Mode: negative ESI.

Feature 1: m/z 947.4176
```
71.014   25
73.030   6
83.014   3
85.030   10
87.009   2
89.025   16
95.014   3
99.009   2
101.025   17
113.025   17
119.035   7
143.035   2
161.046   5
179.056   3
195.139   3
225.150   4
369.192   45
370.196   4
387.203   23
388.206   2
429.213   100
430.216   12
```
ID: Tentative composition C44H67O22-. Confidence 0.81. Collision energy 27.5.
Annotated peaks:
  71.014 C3H3O2-
  73.030 C3H5O2-
  85.030 C4H5O2-
  89.025 C3H5O3-
  101.025 C4H5O3-
  113.025 C5H5O3-
  119.035 C4H7O4-
  161.046 C6H9O5-
  225.150 C13H21O3-
  369.192 C19H29O7-
  387.203 C19H31O8-
  429.213 C21H33O9-

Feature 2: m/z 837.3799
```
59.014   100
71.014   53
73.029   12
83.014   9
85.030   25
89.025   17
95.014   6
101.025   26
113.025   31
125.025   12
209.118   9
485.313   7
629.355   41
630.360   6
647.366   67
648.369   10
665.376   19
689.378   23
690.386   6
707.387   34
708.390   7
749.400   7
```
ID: Low-mass fragments fit 125.025 C6H5O3-, 113.025 C5H5O3-, 101.025 C4H5O3-, 95.014 C5H3O2-, 89.025 C3H5O3-, 85.030 C4H5O2-, 83.014 C4H3O2-, 73.029 C3H5O2-, 71.014 C3H3O2-, 59.014 C2H3O2-. Commonly read as 113.025 (hexuronic acid or hexose fragment), 89.025 (lactate), though other structures fit. No formula scored well. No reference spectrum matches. Collision energy 27.5.

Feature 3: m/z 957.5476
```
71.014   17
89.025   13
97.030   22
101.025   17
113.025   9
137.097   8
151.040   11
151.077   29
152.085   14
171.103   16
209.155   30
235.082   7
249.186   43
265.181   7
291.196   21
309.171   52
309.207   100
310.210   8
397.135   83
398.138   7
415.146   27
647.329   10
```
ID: Tentative composition C49H81O18-. Confidence 0.63. Collision energy 27.5.
Annotated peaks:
  71.014 C3H3O2-
  89.025 C3H5O3-
  97.030 C5H5O2-
  101.025 C4H5O3-
  113.025 C5H5O3-
  137.097 C9H13O-
  151.040 C8H7O3-
  151.077 C9H11O2-
  152.085 C9H12O2-•
  171.103 C9H15O3-
  209.155 C13H21O2-
  235.082 C9H15O7-
  249.186 C16H25O2-
  265.181 C16H25O3-
  291.196 C18H27O3-
  309.171 C17H25O5-
  309.207 C18H29O4-
  397.135 C15H25O12-
  415.146 C15H27O13-
  647.329 C31H51O14-

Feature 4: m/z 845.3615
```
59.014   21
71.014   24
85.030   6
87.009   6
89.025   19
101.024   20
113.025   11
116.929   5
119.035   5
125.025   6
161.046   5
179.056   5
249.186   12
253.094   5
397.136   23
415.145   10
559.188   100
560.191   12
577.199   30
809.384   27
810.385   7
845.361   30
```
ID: Low-mass fragments fit 161.046 C6H9O5-, 125.025 C6H5O3-, 119.035 C4H7O4-, 113.025 C5H5O3-, 101.024 C4H5O3-, 89.025 C3H5O3-, 87.009 C3H3O3-, 85.030 C4H5O2-, 71.014 C3H3O2-, 59.014 C2H3O2-. Commonly read as 89.025 (lactate), though other structures fit. No formula scored well. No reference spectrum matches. Collision energy 27.5.

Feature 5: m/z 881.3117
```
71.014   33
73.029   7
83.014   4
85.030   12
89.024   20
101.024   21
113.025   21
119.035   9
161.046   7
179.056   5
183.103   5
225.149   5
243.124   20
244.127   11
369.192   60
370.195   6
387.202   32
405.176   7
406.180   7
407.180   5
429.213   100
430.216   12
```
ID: Low-mass fragments fit 119.035 C4H7O4-, 113.025 C5H5O3-, 101.024 C4H5O3-, 89.024 C3H5O3-, 85.030 C4H5O2-, 73.029 C3H5O2-, 71.014 C3H3O2-. Commonly read as 113.025 (hexuronic acid or hexose fragment), 89.024 (lactate), though other structures fit. No formula scored well. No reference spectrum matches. Collision energy 27.5.

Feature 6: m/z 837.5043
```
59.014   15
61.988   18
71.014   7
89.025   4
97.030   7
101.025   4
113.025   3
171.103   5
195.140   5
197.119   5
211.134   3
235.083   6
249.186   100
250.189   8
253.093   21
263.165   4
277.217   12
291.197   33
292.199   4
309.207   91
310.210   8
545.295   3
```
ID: Low-mass fragments fit 97.030 C5H5O2-, 71.014 C3H3O2-, 59.014 C2H3O2-. No formula scored well. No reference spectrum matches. Collision energy 27.5.

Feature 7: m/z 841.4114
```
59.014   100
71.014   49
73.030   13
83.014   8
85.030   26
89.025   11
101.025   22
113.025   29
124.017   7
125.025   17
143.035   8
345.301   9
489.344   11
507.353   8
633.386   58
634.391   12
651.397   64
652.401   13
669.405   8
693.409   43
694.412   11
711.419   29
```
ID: Tentative composition C38H65O20-. Confidence 0.81. Collision energy 27.5.
Annotated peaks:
  59.014 C2H3O2-
  71.014 C3H3O2-
  73.030 C3H5O2-
  83.014 C4H3O2-
  85.030 C4H5O2-
  89.025 C3H5O3-
  101.025 C4H5O3-
  113.025 C5H5O3-
  125.025 C6H5O3-
  143.035 C6H7O4-
  345.301 C20H41O4-
  489.344 C26H49O8-
  507.353 C26H51O9-
  633.386 C32H57O12-
  651.397 C32H59O13-
  693.409 C34H61O14-
  711.419 C34H63O15-

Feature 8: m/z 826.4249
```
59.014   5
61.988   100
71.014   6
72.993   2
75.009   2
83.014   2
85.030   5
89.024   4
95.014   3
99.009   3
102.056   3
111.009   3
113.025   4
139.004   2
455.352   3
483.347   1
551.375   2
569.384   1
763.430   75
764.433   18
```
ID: Tentative composition C41H64NO16-. Confidence 0.51. Collision energy 27.5.
Annotated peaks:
  59.014 C2H3O2-
  71.014 C3H3O2-
  85.030 C4H5O2-
  113.025 C5H5O3-

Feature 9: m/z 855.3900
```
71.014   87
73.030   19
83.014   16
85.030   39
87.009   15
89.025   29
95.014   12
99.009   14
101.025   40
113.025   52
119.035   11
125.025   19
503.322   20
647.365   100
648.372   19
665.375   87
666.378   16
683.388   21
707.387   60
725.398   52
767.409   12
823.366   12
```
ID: Mass differences fit CH4O to 823.366. Low-mass fragments fit 125.025 C6H5O3-, 113.025 C5H5O3-, 101.025 C4H5O3-, 99.009 C4H3O3-, 95.014 C5H3O2-, 89.025 C3H5O3-, 87.009 C3H3O3-, 85.030 C4H5O2-, 83.014 C4H3O2-, 73.030 C3H5O2-, 71.014 C3H3O2-. Commonly read as 113.025 (hexuronic acid or hexose fragment), 89.025 (lactate), though other structures fit. No formula scored well. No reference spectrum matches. Collision energy 27.5.

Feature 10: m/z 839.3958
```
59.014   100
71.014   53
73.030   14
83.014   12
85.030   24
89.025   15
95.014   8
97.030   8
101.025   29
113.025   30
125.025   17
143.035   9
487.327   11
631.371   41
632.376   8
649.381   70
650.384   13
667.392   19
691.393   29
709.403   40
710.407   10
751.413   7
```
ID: Tentative composition C38H63O20-. Confidence 0.73. Collision energy 27.5.
Annotated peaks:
  59.014 C2H3O2-
  71.014 C3H3O2-
  73.030 C3H5O2-
  83.014 C4H3O2-
  85.030 C4H5O2-
  89.025 C3H5O3-
  95.014 C5H3O2-
  97.030 C5H5O2-
  101.025 C4H5O3-
  113.025 C5H5O3-
  125.025 C6H5O3-
  143.035 C6H7O4-
  487.327 C26H47O8-
  631.371 C32H55O12-
  649.381 C32H57O13-
  667.392 C32H59O14-
  691.393 C34H59O14-
  709.403 C34H61O15-
  751.413 C36H63O16-

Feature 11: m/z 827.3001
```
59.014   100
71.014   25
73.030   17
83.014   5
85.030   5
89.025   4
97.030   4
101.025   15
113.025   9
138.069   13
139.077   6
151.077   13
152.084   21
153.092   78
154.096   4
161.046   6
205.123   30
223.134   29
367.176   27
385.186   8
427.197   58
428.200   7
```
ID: Low-mass fragments fit 139.077 C8H11O2-, 113.025 C5H5O3-, 101.025 C4H5O3-, 85.030 C4H5O2-, 73.030 C3H5O2-, 71.014 C3H3O2-, 59.014 C2H3O2-. No formula scored well. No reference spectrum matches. Collision energy 27.5.

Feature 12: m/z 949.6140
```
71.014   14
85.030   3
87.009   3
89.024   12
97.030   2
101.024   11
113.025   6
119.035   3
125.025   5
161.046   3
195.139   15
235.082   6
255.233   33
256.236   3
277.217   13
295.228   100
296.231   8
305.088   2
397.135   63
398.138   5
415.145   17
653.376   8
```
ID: Low-mass fragments fit 113.025 C5H5O3-, 101.024 C4H5O3-, 89.024 C3H5O3-, 71.014 C3H3O2-. No formula scored well. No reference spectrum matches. Collision energy 27.5.

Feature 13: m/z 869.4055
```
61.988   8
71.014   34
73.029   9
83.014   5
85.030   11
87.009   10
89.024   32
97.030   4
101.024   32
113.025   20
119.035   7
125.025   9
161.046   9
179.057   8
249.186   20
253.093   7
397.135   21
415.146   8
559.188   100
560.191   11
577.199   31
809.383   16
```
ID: Low-mass fragments fit 125.025 C6H5O3-, 119.035 C4H7O4-, 113.025 C5H5O3-, 101.024 C4H5O3-, 89.024 C3H5O3-, 87.009 C3H3O3-, 85.030 C4H5O2-, 73.029 C3H5O2-, 71.014 C3H3O2-. Commonly read as 113.025 (hexuronic acid or hexose fragment), 89.024 (lactate), though other structures fit. No formula scored well. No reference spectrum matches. Collision energy 27.5.

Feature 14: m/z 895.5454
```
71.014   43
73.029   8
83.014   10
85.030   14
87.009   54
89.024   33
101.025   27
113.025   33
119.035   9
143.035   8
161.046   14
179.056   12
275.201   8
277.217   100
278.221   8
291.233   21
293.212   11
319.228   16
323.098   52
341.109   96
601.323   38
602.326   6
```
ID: Low-mass fragments fit 119.035 C4H7O4-, 113.025 C5H5O3-, 101.025 C4H5O3-, 89.024 C3H5O3-, 87.009 C3H3O3-, 85.030 C4H5O2-, 83.014 C4H3O2-, 73.029 C3H5O2-, 71.014 C3H3O2-. Commonly read as 113.025 (hexuronic acid or hexose fragment), 89.024 (lactate), though other structures fit. No formula scored well. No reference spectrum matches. Collision energy 27.5.

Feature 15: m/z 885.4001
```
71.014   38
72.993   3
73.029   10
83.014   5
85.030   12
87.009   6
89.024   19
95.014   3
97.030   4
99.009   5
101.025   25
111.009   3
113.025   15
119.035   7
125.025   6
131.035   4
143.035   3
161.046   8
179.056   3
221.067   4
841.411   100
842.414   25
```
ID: Mass differences fit CO2 to 841.411. Low-mass fragments fit 125.025 C6H5O3-, 119.035 C4H7O4-, 113.025 C5H5O3-, 101.025 C4H5O3-, 89.024 C3H5O3-, 87.009 C3H3O3-, 85.030 C4H5O2-, 83.014 C4H3O2-, 73.029 C3H5O2-, 71.014 C3H3O2-. Commonly read as 89.024 (lactate), though other structures fit. No formula scored well. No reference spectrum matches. Collision energy 27.5.

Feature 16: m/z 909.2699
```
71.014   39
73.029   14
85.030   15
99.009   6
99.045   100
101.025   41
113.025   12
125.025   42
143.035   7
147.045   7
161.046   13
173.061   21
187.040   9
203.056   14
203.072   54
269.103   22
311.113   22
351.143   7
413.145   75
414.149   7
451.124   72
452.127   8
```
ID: Low-mass fragments fit 125.025 C6H5O3-, 113.025 C5H5O3-, 101.025 C4H5O3-, 99.045 C5H7O2-, 99.009 C4H3O3-, 85.030 C4H5O2-, 73.029 C3H5O2-, 71.014 C3H3O2-. No formula scored well. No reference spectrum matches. Collision energy 27.5.

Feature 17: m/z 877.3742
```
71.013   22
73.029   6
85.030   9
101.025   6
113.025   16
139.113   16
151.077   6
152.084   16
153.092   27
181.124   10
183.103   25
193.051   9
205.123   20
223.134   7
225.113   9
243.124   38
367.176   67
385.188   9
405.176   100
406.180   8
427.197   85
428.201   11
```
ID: Low-mass fragments fit 139.113 C9H15O-, 113.025 C5H5O3-, 101.025 C4H5O3-, 85.030 C4H5O2-. Commonly read as 113.025 (hexuronic acid or hexose fragment), though other structures fit. No formula scored well. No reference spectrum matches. Collision energy 27.5.

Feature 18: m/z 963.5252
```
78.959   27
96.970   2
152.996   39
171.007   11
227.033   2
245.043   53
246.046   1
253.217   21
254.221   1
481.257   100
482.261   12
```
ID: Tentative composition C44H85O18P2-. Class: Glycerophospholipids. Confidence 0.85. Collision energy 27.5.
Annotated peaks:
  78.959 O3P-
  152.996 C3H6O5P-
  171.007 C3H8O6P-
  245.043 C6H14O8P-
  253.217 C16H29O2-
  481.257 C22H42O9P-

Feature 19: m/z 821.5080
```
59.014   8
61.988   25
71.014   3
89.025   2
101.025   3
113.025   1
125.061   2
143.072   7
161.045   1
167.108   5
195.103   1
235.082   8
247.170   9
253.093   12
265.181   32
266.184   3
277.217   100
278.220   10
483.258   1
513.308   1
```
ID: Low-mass fragments fit 143.072 C7H11O3-, 59.014 C2H3O2-. No formula scored well. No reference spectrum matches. Collision energy 27.5.

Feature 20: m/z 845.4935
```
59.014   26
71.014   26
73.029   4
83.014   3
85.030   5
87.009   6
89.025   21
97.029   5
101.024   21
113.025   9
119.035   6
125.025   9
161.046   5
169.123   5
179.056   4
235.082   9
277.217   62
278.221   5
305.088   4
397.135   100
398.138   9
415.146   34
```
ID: Tentative composition C43H73O16-. Confidence 0.86. Collision energy 27.5.
Annotated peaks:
  59.014 C2H3O2-
  71.014 C3H3O2-
  85.030 C4H5O2-
  87.009 C3H3O3-
  89.025 C3H5O3-
  97.029 C5H5O2-
  101.024 C4H5O3-
  113.025 C5H5O3-
  119.035 C4H7O4-
  125.025 C6H5O3-
  161.046 C6H9O5-
  169.123 C10H17O2-
  179.056 C6H11O6-
  235.082 C9H15O7-
  277.217 C18H29O2-
  397.135 C15H25O12-
  415.146 C15H27O13-

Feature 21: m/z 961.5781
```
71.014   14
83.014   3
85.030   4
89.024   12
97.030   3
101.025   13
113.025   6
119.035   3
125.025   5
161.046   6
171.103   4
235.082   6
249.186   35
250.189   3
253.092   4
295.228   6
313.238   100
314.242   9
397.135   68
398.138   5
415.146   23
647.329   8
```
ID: Low-mass fragments fit 125.025 C6H5O3-, 113.025 C5H5O3-, 101.025 C4H5O3-, 89.024 C3H5O3-, 71.014 C3H3O2-. No formula scored well. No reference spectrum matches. Collision energy 27.5.

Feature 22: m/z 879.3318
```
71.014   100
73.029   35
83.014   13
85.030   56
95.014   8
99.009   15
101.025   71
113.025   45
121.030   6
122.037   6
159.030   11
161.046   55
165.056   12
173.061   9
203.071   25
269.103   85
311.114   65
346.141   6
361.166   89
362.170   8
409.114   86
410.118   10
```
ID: Tentative composition C42H55O20-. Confidence 0.79. Collision energy 27.5.
Annotated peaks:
  71.014 C3H3O2-
  73.029 C3H5O2-
  83.014 C4H3O2-
  85.030 C4H5O2-
  95.014 C5H3O2-
  99.009 C4H3O3-
  101.025 C4H5O3-
  113.025 C5H5O3-
  121.030 C7H5O2-
  159.030 C6H7O5-
  161.046 C6H9O5-
  165.056 C9H9O3-
  173.061 C11H9O2-
  203.071 C12H11O3-
  269.103 C13H17O6-
  311.114 C15H19O7-
  361.166 C20H25O6-
  409.114 C19H21O10-

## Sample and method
Species named by the depositors: Coriandrum sativum
Mass spectrometer: Q Exactive
Data set: Reference metabolome of Coriandrum sativum, several tissues, redundant spectra removed
